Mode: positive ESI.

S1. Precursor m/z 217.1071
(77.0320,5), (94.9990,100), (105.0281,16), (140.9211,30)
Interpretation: Ion formula probably C10H17O5+. Another ion of the same compound would help confirm this. Some main peaks are unassigned, so the spectrum may be mixed. Eluted at 2.6 min.

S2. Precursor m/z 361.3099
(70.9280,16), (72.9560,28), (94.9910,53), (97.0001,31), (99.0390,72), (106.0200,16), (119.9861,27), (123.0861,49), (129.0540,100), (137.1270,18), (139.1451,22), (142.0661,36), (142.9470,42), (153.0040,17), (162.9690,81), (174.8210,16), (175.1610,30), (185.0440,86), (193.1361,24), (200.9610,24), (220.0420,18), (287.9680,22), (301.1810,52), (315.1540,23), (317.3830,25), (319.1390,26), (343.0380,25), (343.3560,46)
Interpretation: No annotation. Eluted at 2.6 min.

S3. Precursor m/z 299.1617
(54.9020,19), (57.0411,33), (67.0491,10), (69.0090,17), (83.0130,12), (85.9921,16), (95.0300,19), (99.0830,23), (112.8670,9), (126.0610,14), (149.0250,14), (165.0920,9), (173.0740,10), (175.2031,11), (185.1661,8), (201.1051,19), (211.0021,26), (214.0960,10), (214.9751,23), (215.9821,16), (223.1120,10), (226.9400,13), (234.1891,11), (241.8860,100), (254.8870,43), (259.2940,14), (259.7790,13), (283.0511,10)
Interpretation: Ion formula probably C17H24NaO3+. Another ion of the same compound would help confirm this. Some main peaks are unassigned, so the spectrum may be mixed. Eluted at 2.6 min.

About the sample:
Organism: Homo sapiens
MS platform: Orbitrap Eclipse
Material: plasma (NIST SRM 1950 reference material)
Method: MS/MS in quadrupole linear ion trap
Title: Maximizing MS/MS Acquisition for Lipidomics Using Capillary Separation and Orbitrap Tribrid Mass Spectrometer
